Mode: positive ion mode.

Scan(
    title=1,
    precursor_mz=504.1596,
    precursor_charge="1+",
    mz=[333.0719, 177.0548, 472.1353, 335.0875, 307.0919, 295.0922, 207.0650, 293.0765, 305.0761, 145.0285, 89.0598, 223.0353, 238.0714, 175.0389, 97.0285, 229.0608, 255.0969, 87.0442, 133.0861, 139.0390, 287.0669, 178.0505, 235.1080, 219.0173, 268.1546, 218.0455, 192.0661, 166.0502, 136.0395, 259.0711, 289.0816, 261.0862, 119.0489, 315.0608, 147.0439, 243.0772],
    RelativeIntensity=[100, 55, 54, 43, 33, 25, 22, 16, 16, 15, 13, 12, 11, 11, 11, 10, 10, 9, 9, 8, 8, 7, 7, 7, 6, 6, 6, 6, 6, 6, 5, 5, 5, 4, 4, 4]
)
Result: Reads as calcium adduct ion (CaC17H33N2O11Na+). Observed at 150 s.

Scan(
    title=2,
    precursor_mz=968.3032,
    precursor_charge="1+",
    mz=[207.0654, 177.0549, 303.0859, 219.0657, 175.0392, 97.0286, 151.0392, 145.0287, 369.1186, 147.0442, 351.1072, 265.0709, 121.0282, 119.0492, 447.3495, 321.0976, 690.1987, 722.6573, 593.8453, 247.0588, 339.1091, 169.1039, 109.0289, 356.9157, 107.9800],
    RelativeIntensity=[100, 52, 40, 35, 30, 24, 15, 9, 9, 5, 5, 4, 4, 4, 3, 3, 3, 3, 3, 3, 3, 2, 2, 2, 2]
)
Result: Likely formula C43H50O24 ([M+NH4]+, ion C43H54NO24+). Observed at 161 s.
Ranked candidates for C43H50O24 [M+NH4]+: 0.21 COc1cc(C=CC(=O)OC2C(OC3C(OC4=Cc5c(cc(O)cc5OC5OC(CO)C(O)C(O)C5O)OC4c4ccc(O)c(O)c4)OC(CO)C(O)C3O)OCC(O)C2O)cc(OC)c1O; 0.07 COc1cc(C=CC(=O)OCC2OC(Oc3cc(O)cc4c3C=C(OC3OC(COC5OC(C)C(O)C(O)C5O)C(O)C(O)C3O)C(c3cc(O)c(O)c(O)c3)O4)C(O)C(O)C2O)ccc1O; 0.07 COc1cc(C=CC(=O)OCC2OC(OCC3OC(OC4=Cc5c(O)cc(O)cc5OC4c4ccc(O)c(O)c4)C(OCC4OC(O)C(O)C4O)C(O)C3O)C(O)C(O)C2O)cc(OC)c1O; 0.06 COc1cc(C2Oc3cc(O)cc(OC4OC(CO)C(O)C(O)C4O)c3C=C2OC2OC(COC(=O)C=Cc3ccc(O)c(OC4OC(CO)C(O)C(O)C4O)c3)C(O)C(O)C2O)ccc1O; 0.05 COc1cc(C=CC(=O)OCC2OC(OCC3OC(OCC4OC(OC5=Cc6c(O)cc(O)cc6OC5c5ccc(O)c(O)c5)C(O)C(O)C4O)C(O)C(O)C3O)C(O)C2O)cc(OC)c1O; 0.54 other
Fragment ions: 369.1186 C17H21O9+; 351.1072 C17H19O8+; 303.0859 C16H15O6+; 265.0709 C13H13O6+; 219.0657 C12H11O4+; 207.0654 C11H11O4+; 177.0549 C10H9O3+; 175.0392 C10H7O3+; 151.0392 C8H7O3+; 147.0442 C9H7O2+; 145.0287 C9H5O2+; 121.0282 C7H5O2+; 97.0286 C5H5O2+

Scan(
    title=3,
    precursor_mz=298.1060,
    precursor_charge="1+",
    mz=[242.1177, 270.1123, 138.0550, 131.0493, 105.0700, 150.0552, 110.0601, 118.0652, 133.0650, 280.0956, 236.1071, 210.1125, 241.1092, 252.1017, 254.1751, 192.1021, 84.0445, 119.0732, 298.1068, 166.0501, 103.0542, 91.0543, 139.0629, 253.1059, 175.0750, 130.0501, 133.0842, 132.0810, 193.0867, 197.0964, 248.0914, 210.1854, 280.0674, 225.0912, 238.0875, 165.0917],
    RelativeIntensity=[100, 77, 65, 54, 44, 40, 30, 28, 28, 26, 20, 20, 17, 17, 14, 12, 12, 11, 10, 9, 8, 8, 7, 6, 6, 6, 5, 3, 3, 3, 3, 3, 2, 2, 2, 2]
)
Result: Tentative formulas, best first: C17H16NO4+ (96% of fragment height). The first would be C17H15NO4 as [M+H]+. Assuming C17H16NO4+: fragment formulas: 280.0956 C17H14NO3+, 270.1123 C16H16NO3+, 252.1017 C16H14NO2+, 242.1177 C15H16NO2+, 236.1071 C16H14NO+, 175.0750 C11H11O2+, 166.0501 C8H8NO3+, 150.0552 C8H8NO2+, 138.0550 C7H8NO2+, 133.0650 C9H9O+, 131.0493 C9H7O+, 130.0501 C5H8NO3+, 118.0652 C8H8N+, 110.0601 C6H8NO+, 105.0700 C8H9+, 103.0542 C8H7+, 91.0543 C7H7+, 84.0445 C4H6NO+. Neutral losses: H2O to 280.0956, CO to 270.1123, CH2O2 to 252.1017. Observed at 158 s.

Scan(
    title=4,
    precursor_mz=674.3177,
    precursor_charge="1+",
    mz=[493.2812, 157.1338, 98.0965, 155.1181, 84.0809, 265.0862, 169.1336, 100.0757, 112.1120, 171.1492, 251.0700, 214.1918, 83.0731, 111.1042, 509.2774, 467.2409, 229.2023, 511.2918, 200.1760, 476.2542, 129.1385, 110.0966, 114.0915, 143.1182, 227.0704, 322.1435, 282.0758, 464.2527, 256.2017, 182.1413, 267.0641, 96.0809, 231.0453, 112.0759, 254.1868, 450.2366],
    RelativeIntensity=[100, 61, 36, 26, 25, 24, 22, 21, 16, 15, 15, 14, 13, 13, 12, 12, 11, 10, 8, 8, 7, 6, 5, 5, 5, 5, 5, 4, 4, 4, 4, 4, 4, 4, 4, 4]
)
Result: Small ions: 169.1336 C9H17N2O+, 157.1338 C8H17N2O+, 155.1181 C8H15N2O+, 143.1182 C7H15N2O+, 129.1385 C7H17N2+, 114.0915 C6H12NO+, 112.1120 C7H14N+, 110.0966 C7H12N+, 100.0757 C5H10NO+, 98.0965 C6H12N+, 84.0809 C5H10N+. Commonly read as 84.0809 (lysine or pipecolate immonium), though other structures fit. Observed at 152 s.

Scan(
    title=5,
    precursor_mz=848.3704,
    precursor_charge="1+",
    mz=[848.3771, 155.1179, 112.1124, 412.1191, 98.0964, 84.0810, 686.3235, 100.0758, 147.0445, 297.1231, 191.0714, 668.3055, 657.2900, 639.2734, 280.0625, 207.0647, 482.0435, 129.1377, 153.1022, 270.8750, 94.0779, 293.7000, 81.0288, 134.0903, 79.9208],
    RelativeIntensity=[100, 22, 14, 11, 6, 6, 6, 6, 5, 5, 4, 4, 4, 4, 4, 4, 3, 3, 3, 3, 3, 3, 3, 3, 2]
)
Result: Neutral losses: C6H12O6 to 668.3055. Small ions: 155.1179 C8H15N2O+, 153.1022 C8H13N2O+, 112.1124 C7H14N+, 100.0758 C5H10NO+, 98.0964 C6H12N+, 84.0810 C5H10N+. Commonly read as 84.0810 (lysine or pipecolate immonium), though other structures fit. Observed at 154 s.

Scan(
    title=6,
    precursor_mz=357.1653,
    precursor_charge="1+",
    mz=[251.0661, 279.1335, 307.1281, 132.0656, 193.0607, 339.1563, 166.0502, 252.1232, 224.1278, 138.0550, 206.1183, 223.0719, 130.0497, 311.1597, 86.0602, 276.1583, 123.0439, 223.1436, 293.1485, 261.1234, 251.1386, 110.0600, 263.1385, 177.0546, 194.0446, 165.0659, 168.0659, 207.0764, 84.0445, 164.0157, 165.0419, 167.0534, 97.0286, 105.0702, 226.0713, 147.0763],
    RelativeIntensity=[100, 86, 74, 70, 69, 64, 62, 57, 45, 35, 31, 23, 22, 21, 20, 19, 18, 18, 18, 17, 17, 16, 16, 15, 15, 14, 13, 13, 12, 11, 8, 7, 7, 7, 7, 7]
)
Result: Likely formula C16H24N2O7 ([M+H]+, ion C16H25N2O7+). Observed at 151 s.
Fragment ions: 339.1563 C16H23N2O6+ (loss of H2O); 311.1597 C15H23N2O5+ (loss of CH2O2); 307.1281 C15H19N2O5+ (loss of CH6O2); 293.1485 C15H21N2O4+ (loss of CH2O2 + H2O); 279.1335 C14H19N2O4+ (loss of C2H6O3); 263.1385 C14H19N2O3+ (loss of C2H6O4); 261.1234 C14H17N2O3+ (loss of C2H8O4); 252.1232 C13H18NO4+ (loss of C3H7NO3); 251.1386 C13H19N2O3+ (loss of C3H6O4); 226.0713 C10H12NO5+ (loss of C6H13NO2); 224.1278 C12H18NO3+ (loss of C4H7NO4); 223.1436 C12H19N2O2+ (loss of C4H6O5); 223.0719 C10H11N2O4+ (loss of C6H14O3); 207.0764 C10H11N2O3+ (loss of C6H14O4); 206.1183 C12H16NO2+ (loss of C4H9NO5); 194.0446 C9H8NO4+ (loss of C7H17NO3); 193.0607 C9H9N2O3+ (loss of C7H16O4); 177.0546 C10H9O3+ (loss of C6H16N2O4); 168.0659 C8H10NO3+ (loss of C8H15NO4); 166.0502 C8H8NO3+ (loss of C8H17NO4); 165.0659 C8H9N2O2+ (loss of C8H16O5); 147.0763 C5H11N2O3+; 138.0550 C7H8NO2+; 132.0656 C5H10NO3+; 130.0497 C5H8NO3+; 123.0439 C7H7O2+; 110.0600 C6H8NO+; 105.0702 C8H9+; 97.0286 C5H5O2+; 86.0602 C4H8NO+; 84.0445 C4H6NO+

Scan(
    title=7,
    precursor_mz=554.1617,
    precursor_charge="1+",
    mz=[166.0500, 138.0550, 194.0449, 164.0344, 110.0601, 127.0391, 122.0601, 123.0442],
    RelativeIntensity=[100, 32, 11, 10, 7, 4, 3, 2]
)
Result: Tentative formulas, best first: C23H28N3O13+ (97% of fragment height). Small ions: 138.0550 C7H8NO2+, 110.0601 C6H8NO+. Observed at 158 s.

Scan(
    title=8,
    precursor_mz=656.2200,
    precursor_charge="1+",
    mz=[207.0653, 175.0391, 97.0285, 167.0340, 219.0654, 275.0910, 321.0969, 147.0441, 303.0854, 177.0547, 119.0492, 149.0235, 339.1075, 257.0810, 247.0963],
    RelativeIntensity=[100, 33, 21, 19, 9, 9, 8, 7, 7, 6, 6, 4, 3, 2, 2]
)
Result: Tentative formulas, best first: C29H38NO16+ (98% of fragment height). The first would be C29H34O16 as [M+NH4]+. Assuming C29H38NO16+: fragments: 321.0969 C16H17O7+, 303.0854 C16H15O6+, 275.0910 C15H15O5+, 219.0654 C12H11O4+, 207.0653 C11H11O4+, 177.0547 C10H9O3+, 175.0391 C10H7O3+, 167.0340 C8H7O4+, 147.0441 C9H7O2+, 119.0492 C8H7O+, 97.0285 C5H5O2+. Observed at 150 s.

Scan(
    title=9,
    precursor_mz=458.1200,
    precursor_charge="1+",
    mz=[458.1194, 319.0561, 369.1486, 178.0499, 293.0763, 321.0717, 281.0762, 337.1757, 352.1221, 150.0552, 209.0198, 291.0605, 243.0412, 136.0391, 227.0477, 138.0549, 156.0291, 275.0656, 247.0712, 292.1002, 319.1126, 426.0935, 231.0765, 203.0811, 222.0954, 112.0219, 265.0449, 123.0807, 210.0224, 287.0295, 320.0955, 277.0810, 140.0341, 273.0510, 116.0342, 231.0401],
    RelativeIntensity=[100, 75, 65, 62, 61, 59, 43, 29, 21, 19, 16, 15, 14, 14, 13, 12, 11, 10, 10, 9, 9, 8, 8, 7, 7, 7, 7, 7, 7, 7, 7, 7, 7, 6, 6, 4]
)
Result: Neutral losses: CH4O to 426.0935. Small ions: 140.0341 C6H6NO3+, 123.0807 C8H11O+, 116.0342 C4H6NO3+. Observed at 155 s.

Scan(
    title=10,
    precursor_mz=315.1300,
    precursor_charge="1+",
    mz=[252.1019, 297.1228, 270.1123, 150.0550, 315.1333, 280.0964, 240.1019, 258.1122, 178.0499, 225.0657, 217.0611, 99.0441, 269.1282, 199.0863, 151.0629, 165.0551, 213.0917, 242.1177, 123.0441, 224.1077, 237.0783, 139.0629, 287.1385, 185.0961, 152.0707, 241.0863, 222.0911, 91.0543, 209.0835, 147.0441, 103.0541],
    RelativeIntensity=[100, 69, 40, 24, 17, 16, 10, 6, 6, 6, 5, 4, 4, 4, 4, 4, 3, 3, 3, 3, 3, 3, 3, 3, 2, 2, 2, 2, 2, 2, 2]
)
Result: Ion formula probably C15H20N2NaO4+. A better scan would help confirm this. Observed at 156 s.

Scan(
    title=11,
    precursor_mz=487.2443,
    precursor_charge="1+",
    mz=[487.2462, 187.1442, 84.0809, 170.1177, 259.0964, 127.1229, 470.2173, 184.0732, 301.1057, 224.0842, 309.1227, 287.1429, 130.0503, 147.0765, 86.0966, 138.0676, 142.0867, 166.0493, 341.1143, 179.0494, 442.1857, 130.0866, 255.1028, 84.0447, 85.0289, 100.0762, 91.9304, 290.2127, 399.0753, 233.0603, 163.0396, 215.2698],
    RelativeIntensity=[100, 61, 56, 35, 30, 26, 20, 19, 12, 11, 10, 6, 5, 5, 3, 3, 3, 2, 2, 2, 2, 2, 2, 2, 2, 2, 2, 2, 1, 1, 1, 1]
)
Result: Tentative formulas, best first: C26H35N2O7+ (97% of fragment height). Assuming C26H35N2O7+: assigned ions: 470.2173 C26H32NO7+, 309.1227 C18H17N2O3+, 301.1057 C17H17O5+, 259.0964 C15H15O4+, 187.1442 C9H19N2O2+, 170.1177 C9H16NO2+, 147.0765 C5H11N2O3+, 142.0867 C7H12NO2+, 130.0503 C5H8NO3+, 127.1229 C7H15N2+, 86.0966 C5H12N+, 84.0809 C5H10N+. Neutral losses: NH3 to 470.2173. Observed at 162 s.

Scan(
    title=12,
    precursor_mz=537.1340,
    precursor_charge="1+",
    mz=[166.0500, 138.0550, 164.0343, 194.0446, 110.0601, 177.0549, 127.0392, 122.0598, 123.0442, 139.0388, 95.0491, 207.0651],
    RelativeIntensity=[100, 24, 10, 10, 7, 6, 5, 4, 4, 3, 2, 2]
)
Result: Tentative formulas, best first: C23H25N2O13+ (97% of fragment height). Small ions: 138.0550 C7H8NO2+, 127.0392 C6H7O3+, 110.0601 C6H8NO+. Observed at 160 s.

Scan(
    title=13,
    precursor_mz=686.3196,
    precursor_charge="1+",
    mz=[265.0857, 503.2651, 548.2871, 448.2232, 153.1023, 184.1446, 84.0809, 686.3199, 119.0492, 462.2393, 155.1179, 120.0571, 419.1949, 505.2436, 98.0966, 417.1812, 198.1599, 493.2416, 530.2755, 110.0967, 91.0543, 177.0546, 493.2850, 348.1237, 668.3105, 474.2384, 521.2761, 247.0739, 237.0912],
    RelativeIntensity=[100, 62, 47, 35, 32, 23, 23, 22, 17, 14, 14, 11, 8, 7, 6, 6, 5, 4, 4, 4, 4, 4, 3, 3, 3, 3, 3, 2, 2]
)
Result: Tentative formulas, best first: C37H44N5O8+ (100% of fragment height). Small ions: 155.1179 C8H15N2O+, 153.1023 C8H13N2O+, 98.0966 C6H12N+, 84.0809 C5H10N+. Commonly read as 84.0809 (lysine or pipecolate immonium), though other structures fit. Observed at 154 s.

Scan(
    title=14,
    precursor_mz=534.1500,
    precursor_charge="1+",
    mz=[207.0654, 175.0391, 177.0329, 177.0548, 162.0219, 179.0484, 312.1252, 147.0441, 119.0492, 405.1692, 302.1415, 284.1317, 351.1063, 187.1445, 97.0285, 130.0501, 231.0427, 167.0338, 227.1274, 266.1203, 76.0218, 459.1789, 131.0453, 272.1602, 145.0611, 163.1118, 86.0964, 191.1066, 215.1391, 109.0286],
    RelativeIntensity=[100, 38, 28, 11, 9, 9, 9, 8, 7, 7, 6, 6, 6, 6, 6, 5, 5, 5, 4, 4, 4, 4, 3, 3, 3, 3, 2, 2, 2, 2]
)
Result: Small ions: 130.0501 C5H8NO3+, 97.0285 C5H5O2+. Observed at 157 s.

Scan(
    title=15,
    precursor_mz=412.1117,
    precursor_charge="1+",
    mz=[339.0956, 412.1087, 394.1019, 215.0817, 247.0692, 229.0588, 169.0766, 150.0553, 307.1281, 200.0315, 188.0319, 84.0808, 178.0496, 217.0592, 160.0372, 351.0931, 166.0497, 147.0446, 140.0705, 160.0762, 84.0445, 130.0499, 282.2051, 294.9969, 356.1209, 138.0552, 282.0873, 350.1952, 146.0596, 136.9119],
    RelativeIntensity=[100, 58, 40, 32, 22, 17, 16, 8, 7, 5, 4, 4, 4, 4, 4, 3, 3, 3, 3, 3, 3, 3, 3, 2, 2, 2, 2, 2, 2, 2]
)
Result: Tentative formulas, best first: C18H19N3NaO7+ (97% of fragment height). Neutral losses: H2O to 394.1019. Observed at 152 s.

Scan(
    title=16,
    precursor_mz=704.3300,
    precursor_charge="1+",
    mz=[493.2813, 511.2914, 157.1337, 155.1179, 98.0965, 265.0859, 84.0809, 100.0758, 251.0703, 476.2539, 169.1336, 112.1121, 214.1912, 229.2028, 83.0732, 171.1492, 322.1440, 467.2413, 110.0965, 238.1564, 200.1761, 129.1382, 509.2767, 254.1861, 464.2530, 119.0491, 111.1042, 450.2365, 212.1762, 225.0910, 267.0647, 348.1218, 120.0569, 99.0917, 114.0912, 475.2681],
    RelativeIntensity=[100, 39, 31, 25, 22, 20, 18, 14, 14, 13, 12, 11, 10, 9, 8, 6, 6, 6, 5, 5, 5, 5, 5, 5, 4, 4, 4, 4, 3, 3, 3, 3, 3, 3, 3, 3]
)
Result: Small ions: 169.1336 C9H17N2O+, 157.1337 C8H17N2O+, 155.1179 C8H15N2O+, 129.1382 C7H17N2+, 112.1121 C7H14N+, 110.0965 C7H12N+, 100.0758 C5H10NO+, 98.0965 C6H12N+, 84.0809 C5H10N+. Commonly read as 84.0809 (lysine or pipecolate immonium), though other structures fit. Observed at 155 s.

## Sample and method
Organism or sample type: Zea mays, Bacillus subtilis
Instrument: Q-Exactive
Preparation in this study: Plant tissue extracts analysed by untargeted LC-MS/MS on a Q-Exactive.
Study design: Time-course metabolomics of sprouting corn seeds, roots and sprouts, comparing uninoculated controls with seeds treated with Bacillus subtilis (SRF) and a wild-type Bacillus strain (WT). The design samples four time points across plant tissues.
Material: sprout
Time: time point T4
Study: Corn Time Laps II
Accession: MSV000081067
